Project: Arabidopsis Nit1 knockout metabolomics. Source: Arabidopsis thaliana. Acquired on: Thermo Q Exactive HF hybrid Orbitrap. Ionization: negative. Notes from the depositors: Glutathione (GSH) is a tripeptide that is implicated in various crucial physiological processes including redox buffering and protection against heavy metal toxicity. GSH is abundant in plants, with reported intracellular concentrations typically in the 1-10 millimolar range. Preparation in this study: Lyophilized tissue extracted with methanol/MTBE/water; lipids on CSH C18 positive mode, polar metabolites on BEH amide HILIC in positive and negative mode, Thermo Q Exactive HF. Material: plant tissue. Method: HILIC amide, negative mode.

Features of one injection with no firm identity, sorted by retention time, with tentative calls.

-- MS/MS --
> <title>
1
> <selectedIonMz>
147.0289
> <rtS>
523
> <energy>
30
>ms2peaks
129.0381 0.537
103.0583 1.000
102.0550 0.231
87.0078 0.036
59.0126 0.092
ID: Ion formula C5H7O5-; adduct and structure open. Much of the strong signal is not assigned to this ion. The spectrum may be mixed.

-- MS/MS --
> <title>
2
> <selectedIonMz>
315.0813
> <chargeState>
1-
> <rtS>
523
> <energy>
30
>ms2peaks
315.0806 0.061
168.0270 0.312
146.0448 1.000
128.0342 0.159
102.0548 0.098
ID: Tentative formulas, best first: C12H15N2O8-, score 0.22. Low-mass fragments fit 128.0342 C5H6NO3-, 102.0548 C4H8NO2-.

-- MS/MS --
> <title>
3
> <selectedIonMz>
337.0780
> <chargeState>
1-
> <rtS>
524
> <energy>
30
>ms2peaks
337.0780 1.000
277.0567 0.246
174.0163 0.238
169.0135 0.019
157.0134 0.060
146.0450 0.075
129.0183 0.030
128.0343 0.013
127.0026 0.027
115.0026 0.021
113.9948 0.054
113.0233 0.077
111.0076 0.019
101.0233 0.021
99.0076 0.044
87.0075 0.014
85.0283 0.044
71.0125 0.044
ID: Tentative formulas, best first: C13H13N4O7-, score 0.30. Neutral losses: C6H12O6 to 157.0134. Low-mass fragments fit 128.0343 C5H6NO3-, 127.0026 C5H3O4-, 115.0026 C4H3O4-, 113.0233 C5H5O3-, 111.0076 C5H3O3-, 101.0233 C4H5O3-, 99.0076 C4H3O3-, 87.0075 C3H3O3-, 71.0125 C3H3O2-.

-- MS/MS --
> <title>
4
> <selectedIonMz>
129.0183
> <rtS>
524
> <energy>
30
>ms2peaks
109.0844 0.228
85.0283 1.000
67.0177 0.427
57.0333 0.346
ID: Tentative composition C5H5O4-. (p = 0.68).
Peak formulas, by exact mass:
57.0333 = C3H5O- (loss of C2O3)
67.0177 = C4H3O- (loss of CH2O3)
85.0283 = C4H5O2- (loss of CO2)

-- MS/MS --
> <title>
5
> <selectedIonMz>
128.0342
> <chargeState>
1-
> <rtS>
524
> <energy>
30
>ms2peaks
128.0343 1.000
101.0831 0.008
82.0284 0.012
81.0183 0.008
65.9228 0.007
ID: Tentative composition C5H6NO3-.

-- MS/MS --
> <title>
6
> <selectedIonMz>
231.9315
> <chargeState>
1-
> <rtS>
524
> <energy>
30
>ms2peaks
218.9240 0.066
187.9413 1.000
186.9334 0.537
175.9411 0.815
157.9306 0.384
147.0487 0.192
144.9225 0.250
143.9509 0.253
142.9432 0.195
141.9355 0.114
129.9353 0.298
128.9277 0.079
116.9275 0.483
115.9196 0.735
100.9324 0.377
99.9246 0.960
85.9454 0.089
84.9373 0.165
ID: Likely inorganic or metal-containing ion. (p = 0.80)

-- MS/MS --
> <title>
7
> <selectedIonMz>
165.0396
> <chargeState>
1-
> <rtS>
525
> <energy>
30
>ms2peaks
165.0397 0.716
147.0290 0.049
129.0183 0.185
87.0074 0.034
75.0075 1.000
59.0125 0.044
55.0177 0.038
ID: Likely Xylonic acid, O=C(O)C(O)C(O)C(O)CO (C5H10O6, [M-H]-). Likely class: Organooxygen compounds. (p = 0.79).
Peak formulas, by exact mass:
59.0125 = C2H3O2- acetate or sugar cross-ring ion
75.0075 = C2H3O3- (loss of C3H6O3)
129.0183 = C5H5O4- (loss of 2 H2O)
147.0290 = C5H7O5- (loss of H2O)
165.0397 = C5H9O6- (precursor)
Ranked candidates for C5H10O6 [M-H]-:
Xylonic acid, O=C(O)C(O)C(O)C(O)CO: 79%
something else: 21%

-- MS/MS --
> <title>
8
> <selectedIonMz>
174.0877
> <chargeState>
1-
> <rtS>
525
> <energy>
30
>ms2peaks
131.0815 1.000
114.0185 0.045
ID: Likely Citrulline, NC(=O)NCCCC(N)C(=O)O (C6H13N3O3, [M-H]-). Likely class: Carboxylic acids and derivatives. (p = 0.78).
Peak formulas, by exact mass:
114.0185 = C4H4NO3- (loss of C2H8N2)
131.0815 = C5H11N2O2- (loss of HNCO)
Ranked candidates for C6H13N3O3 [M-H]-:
Citrulline, NC(=O)NCCCC(N)C(=O)O: 78%
something else: 22%

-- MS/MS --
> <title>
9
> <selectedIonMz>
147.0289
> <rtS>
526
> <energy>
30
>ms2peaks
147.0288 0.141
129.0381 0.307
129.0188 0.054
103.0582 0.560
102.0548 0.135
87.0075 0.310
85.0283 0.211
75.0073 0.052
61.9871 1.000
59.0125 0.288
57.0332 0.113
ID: Ion formula C5H7O5-; adduct and structure open. Much of the strong signal is not assigned to this ion. The spectrum may be mixed.

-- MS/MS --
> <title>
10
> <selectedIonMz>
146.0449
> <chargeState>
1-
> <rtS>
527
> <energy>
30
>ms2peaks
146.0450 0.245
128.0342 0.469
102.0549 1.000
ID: Ion formula C5H8NO4-; adduct and structure open. A better scan would help confirm this. (p = 0.97).
Peak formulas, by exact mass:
102.0549 = C4H8NO2- (loss of CO2)
128.0342 = C5H6NO3- (loss of H2O)
146.0450 = C5H8NO4- (precursor)

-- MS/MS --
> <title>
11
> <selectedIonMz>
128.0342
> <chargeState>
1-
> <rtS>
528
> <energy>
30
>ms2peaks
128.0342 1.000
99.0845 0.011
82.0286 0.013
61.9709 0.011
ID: Tentative composition C5H6NO3-.

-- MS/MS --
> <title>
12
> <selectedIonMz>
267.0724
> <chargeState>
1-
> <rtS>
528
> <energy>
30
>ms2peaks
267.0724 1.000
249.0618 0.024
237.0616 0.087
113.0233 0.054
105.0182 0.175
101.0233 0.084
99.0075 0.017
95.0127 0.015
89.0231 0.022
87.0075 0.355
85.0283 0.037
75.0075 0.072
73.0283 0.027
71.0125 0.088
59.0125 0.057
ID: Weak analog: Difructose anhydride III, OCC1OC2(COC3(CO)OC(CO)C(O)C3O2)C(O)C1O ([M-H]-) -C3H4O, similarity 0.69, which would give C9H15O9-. Tentative formulas, best first: C9H15O9-, score 0.69; C10H11N4O5-, score 0.24. Under C9H15O9-: peaks explained: 113.0233 C5H5O3-, 105.0182 C3H5O4-, 101.0233 C4H5O3-, 99.0075 C4H3O3-, 95.0127 C5H3O2-, 89.0231 C3H5O3-, 87.0075 C3H3O3-, 85.0283 C4H5O2-, 75.0075 C2H3O3-, 73.0283 C3H5O2-, 71.0125 C3H3O2-, 59.0125 C2H3O2-. Neutral losses: C6H10O5 to 105.0182, C6H12O6 to 87.0075.

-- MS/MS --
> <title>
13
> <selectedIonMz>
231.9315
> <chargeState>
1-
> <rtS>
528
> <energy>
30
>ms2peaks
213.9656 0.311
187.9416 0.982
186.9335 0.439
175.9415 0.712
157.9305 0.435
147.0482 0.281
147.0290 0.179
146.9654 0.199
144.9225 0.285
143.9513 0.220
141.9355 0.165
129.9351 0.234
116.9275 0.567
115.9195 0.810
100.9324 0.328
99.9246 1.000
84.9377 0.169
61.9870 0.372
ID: Likely inorganic or metal-containing ion. (p = 0.80)

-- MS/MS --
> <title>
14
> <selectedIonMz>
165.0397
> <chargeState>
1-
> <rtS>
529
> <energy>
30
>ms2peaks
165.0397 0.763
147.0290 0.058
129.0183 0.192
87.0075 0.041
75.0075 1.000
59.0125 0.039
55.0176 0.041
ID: Likely Xylonic acid, O=C(O)C(O)C(O)C(O)CO (C5H10O6, [M-H]-). Likely class: Organooxygen compounds. (p = 0.79).
Peak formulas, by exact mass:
55.0176 = C3H3O- (loss of C2H6O5)
75.0075 = C2H3O3- (loss of C3H6O3)
87.0075 = C3H3O3- (loss of C2H6O3)
129.0183 = C5H5O4- (loss of 2 H2O)
147.0290 = C5H7O5- (loss of H2O)
165.0397 = C5H9O6- (precursor)
Ranked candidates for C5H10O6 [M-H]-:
Xylonic acid, O=C(O)C(O)C(O)C(O)CO: 79%
something else: 21%

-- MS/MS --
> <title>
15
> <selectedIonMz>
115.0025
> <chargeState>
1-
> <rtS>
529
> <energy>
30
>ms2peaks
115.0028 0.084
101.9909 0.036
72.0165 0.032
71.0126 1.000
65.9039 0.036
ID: Ion C4H3O4-, likely [M-H]- of C4H4O4; structure open. A better scan would help confirm this. (p = 0.75).
Peak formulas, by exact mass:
71.0126 = C3H3O2- (loss of CO2)
115.0028 = C4H3O4- (precursor)
Ranked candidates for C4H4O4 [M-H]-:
Fumaric acid, O=C(O)C=CC(=O)O: 29%
3-hydroxy-4-oxobut-2-enoic acid, O=CC(O)=CC(=O)O: 3%
something else: 68%

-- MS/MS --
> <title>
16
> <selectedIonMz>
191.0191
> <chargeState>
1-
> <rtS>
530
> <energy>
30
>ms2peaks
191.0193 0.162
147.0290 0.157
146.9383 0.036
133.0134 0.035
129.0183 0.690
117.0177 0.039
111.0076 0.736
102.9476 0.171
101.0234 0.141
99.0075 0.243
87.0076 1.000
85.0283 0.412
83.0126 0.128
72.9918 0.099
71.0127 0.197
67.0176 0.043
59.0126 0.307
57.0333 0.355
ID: Tentatively Citric acid, O=C(O)CC(O)(CC(=O)O)C(=O)O or a related isomer (C6H8O7, [M-H]-). (p = 0.65).
Peak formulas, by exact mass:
57.0333 = C3H5O- (loss of C3H2O6)
59.0126 = C2H3O2- (loss of C4H4O5)
67.0176 = C4H3O- (loss of C2H4O6)
71.0127 = C3H3O2- (loss of C3H4O5)
72.9918 = C2HO3- (loss of C4H6O4)
83.0126 = C4H3O2- (loss of C2H4O5)
85.0283 = C4H5O2- (loss of C2H2O5)
87.0076 = C3H3O3- (loss of C3H4O4)
99.0075 = C4H3O3- (loss of C2H4O4)
101.0234 = C4H5O3- (loss of C2H2O4)
111.0076 = C5H3O3- (loss of CH4O4)
129.0183 = C5H5O4- (loss of CH2O3)
147.0290 = C5H7O5- (loss of CO2)
191.0193 = C6H7O7- (precursor)
Ranked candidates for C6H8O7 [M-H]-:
Citric acid, O=C(O)CC(O)(CC(=O)O)C(=O)O: 32%
Glucaro-1,4-lactone, O=C1OC(C(O)C(=O)O)C(O)C1O: 5%
something else: 63%

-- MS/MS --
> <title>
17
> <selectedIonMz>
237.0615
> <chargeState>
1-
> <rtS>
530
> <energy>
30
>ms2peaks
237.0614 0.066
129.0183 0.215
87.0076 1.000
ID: Tentatively O=C(O)C(=O)CC(O)C(O)C(O)C(O)CO (C8H14O8, [M-H]-). (p = 0.52).
Peak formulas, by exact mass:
87.0076 = C3H3O3- (loss of C5H10O5)
129.0183 = C5H5O4- (loss of C3H8O4)
237.0614 = C8H13O8- (precursor)
Ranked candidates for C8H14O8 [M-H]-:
O=C(O)C(=O)CC(O)C(O)C(O)C(O)CO: 52%
3-Deoxy-manno-oct-2-ulosonic acid, O=C(O)C1(O)CC(O)C(O)C(C(O)CO)O1: 26%
something else: 22%

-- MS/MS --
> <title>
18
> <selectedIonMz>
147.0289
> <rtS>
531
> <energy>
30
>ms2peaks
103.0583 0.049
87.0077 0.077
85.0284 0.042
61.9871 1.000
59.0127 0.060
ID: Ion formula C5H7O5-; adduct and structure open. Much of the strong signal is not assigned to this ion. The spectrum may be mixed.

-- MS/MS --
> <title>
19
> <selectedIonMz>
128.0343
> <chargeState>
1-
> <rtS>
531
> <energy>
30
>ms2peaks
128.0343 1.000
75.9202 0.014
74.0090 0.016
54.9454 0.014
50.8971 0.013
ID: Ion formula C5H6NO3-; adduct and structure open. A better scan would help confirm this.

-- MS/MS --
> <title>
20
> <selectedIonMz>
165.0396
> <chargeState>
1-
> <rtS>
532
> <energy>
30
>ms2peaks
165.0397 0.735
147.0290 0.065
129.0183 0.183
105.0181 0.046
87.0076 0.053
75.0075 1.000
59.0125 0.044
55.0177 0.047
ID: Likely Xylonic acid, O=C(O)C(O)C(O)C(O)CO (C5H10O6, [M-H]-). Likely class: Organooxygen compounds. (p = 0.79).
Peak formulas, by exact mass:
55.0177 = C3H3O- (loss of C2H6O5)
59.0125 = C2H3O2- acetate or sugar cross-ring ion
75.0075 = C2H3O3- (loss of C3H6O3)
87.0076 = C3H3O3- (loss of C2H6O3)
105.0181 = C3H5O4- (loss of C2H4O2)
129.0183 = C5H5O4- (loss of 2 H2O)
147.0290 = C5H7O5- (loss of H2O)
165.0397 = C5H9O6- (precursor)
Ranked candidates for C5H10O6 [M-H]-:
Xylonic acid, O=C(O)C(O)C(O)C(O)CO: 79%
something else: 21%

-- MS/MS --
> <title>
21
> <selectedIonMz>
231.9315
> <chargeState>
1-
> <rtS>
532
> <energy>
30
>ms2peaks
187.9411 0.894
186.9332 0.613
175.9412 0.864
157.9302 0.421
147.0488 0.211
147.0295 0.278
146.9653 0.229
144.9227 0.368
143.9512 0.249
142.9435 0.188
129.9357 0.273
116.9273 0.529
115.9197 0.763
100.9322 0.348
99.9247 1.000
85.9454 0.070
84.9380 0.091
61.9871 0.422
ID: Likely inorganic or metal-containing ion. (p = 0.80)

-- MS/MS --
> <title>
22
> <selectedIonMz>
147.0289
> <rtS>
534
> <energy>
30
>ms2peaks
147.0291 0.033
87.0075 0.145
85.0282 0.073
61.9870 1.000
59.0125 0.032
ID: Ion formula C5H7O5-; adduct and structure open. A better scan would help confirm this. Much of the strong signal is not assigned to this ion. The spectrum may be mixed.

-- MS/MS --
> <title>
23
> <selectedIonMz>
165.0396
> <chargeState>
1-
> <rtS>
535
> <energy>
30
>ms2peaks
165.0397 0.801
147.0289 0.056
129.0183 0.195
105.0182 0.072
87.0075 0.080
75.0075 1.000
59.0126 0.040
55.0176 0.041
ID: Likely Xylonic acid, O=C(O)C(O)C(O)C(O)CO (C5H10O6, [M-H]-). Likely class: Organooxygen compounds. (p = 0.79).
Peak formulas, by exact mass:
55.0176 = C3H3O- (loss of C2H6O5)
75.0075 = C2H3O3- (loss of C3H6O3)
87.0075 = C3H3O3- (loss of C2H6O3)
105.0182 = C3H5O4- (loss of C2H4O2)
129.0183 = C5H5O4- (loss of 2 H2O)
147.0289 = C5H7O5- (loss of H2O)
165.0397 = C5H9O6- (precursor)
Ranked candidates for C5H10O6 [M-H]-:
Xylonic acid, O=C(O)C(O)C(O)C(O)CO: 79%
something else: 21%

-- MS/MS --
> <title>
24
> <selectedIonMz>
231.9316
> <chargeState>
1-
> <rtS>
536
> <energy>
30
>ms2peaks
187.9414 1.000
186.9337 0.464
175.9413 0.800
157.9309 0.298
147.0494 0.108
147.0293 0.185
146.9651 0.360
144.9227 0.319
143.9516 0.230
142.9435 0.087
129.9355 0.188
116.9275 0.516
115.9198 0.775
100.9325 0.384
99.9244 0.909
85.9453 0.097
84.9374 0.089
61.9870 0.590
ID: Likely inorganic or metal-containing ion. (p = 0.80)

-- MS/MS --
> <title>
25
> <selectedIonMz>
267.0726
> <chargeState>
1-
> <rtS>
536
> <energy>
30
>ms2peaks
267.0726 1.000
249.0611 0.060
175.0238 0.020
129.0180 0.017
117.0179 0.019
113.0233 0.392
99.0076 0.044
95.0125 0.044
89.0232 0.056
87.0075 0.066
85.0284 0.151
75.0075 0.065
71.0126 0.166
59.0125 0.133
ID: Tentative formulas, best first: C9H15O9-, score 0.62; C10H11N4O5-, score 0.31. Under C9H15O9-: assigned ions: 249.0611 C9H13O8-, 175.0238 C6H7O6-, 129.0180 C5H5O4-, 117.0179 C4H5O4-, 113.0233 C5H5O3-, 99.0076 C4H3O3-, 95.0125 C5H3O2-, 89.0232 C3H5O3-, 87.0075 C3H3O3-, 85.0284 C4H5O2-, 75.0075 C2H3O3-, 71.0126 C3H3O2-, 59.0125 C2H3O2-. Neutral losses: H2O to 249.0611, C6H12O6 to 87.0075.
